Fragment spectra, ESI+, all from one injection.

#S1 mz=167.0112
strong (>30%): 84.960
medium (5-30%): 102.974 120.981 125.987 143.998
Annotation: Likely inorganic or metal-containing ion. Confidence 0.80. Observed at 2.0 min.

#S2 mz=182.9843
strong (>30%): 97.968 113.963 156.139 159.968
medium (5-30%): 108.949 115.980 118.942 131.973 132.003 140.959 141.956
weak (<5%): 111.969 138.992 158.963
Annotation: Likely inorganic or metal-containing ion. Confidence 0.80. Observed at 2.1 min.

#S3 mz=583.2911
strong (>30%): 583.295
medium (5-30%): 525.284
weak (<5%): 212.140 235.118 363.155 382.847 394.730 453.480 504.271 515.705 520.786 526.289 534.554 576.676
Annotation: Formula candidates: C33H43O9+ 0.26. Observed at 2.1 min.

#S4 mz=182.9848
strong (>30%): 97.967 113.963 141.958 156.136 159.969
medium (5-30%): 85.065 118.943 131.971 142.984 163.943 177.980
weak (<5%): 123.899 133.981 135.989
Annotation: Likely inorganic or metal-containing ion. Confidence 0.80. Observed at 2.1 min.

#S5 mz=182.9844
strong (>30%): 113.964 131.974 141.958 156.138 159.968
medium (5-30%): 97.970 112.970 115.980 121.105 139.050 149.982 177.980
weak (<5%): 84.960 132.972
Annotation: Likely inorganic or metal-containing ion. Confidence 0.80. Observed at 2.1 min.

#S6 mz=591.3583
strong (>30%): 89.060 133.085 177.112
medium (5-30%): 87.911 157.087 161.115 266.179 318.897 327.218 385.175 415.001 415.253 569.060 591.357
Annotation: Likely HO-PEG13-OH, OCCOCCOCCOCCOCCOCCOCCOCCOCCOCCOCCOCCOCCO (C26H54O14, [M+H]+). A better scan would help confirm this. Confidence 0.87. Observed at 2.2 min.
Structure candidates for C26H54O14 [M+H]+, most likely first: 87% HO-PEG13-OH, OCCOCCOCCOCCOCCOCCOCCOCCOCCOCCOCCOCCOCCO; 13% not listed
Peak assignments: 89.060 C4H9O2+ (piece *CCOCCO); 133.085 C6H13O3+ (piece *CCOCCOCCO); 177.112 C8H17O4+ (piece *CCOCCOCCOCCO); 415.253 C18H39O10+ (piece *OCCOCCOCCOCCOCCOCCOCCOCCOCCO); 591.357 precursor

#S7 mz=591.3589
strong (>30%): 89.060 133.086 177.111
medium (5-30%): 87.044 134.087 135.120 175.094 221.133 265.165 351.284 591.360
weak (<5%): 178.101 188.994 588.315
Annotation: [M+H]+ of C26H54O14; a weak lead is HO-PEG13-OH, OCCOCCOCCOCCOCCOCCOCCOCCOCCOCCOCCOCCOCCO or something close to it. Another ion of the same compound would help confirm this. Confidence 0.52. Observed at 2.2 min.
Peak assignments: 87.044 C4H7O2+; 89.060 C4H9O2+; 133.086 C6H13O3+; 177.111 C8H17O4+; 591.360 precursor

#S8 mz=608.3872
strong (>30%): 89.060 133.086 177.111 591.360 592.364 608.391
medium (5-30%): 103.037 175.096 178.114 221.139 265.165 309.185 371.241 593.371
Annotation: Losses from the precursor: NH3 to 591.360. Low-mass fragments fit 133.086 C6H13O3+, 89.060 C4H9O2+. Possible markers: 133.086 (polyethylene glycol unit), 89.060 (polyethylene glycol unit). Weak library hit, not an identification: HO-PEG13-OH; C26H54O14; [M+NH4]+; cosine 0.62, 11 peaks. Observed at 2.2 min.

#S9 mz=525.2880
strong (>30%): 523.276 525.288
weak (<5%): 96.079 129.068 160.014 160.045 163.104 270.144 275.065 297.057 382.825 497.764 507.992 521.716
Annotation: Ion formula C22H46NaO12+; adduct and structure open. Another ion of the same compound would help confirm this. Observed at 2.2 min.

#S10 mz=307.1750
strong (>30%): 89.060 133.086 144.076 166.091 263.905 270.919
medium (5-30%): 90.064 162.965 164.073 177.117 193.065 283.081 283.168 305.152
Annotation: Low-mass fragments fit 144.076 C5H10N3O2+, 89.060 C4H9O2+. Possible markers: 89.060 (polyethylene glycol unit). Observed at 2.2 min.

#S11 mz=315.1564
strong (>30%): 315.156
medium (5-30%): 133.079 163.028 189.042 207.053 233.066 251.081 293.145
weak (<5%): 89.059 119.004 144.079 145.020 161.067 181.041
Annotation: Low-mass fragments fit 144.079 C10H10N+, 89.059 C4H9O2+. Possible markers: 89.059 (polyethylene glycol unit). Observed at 2.2 min.

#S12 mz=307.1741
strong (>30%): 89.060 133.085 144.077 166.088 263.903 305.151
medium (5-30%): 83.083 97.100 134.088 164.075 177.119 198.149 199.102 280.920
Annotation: Low-mass fragments fit 89.060 C4H9O2+. Possible markers: 89.060 (polyethylene glycol unit). Formula candidates: C14H27O7+ 0.19. Observed at 2.2 min.

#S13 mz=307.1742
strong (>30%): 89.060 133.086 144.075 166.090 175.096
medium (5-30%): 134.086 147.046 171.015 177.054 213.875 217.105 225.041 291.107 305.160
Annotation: Low-mass fragments fit 144.075 C5H10N3O2+, 89.060 C4H9O2+. Possible markers: 89.060 (polyethylene glycol unit). Observed at 2.3 min.

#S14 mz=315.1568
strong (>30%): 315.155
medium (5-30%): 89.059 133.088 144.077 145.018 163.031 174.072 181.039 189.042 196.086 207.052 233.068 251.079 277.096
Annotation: Low-mass fragments fit 89.059 C4H9O2+. Possible markers: 89.059 (polyethylene glycol unit). Observed at 2.3 min.

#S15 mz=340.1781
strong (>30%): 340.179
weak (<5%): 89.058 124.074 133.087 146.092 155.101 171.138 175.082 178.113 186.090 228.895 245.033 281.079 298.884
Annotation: Low-mass fragments fit 171.138 C10H19O2+, 146.092 C5H12N3O2+. Observed at 2.3 min.

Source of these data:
Species: Homo sapiens
MS platform: maXis
Preparation in this study: Fecal samples extracted with ethanol; C18 reversed-phase UPLC on a Bruker maXis Impact, positive-mode LC-MS/MS.
Study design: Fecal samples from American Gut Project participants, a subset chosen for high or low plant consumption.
Sample: method: C18 RP-UPLC, Bruker maXis Impact, positive mode; extract: ethanol; material: feces
Data set: AGP high/low plant consumption subset
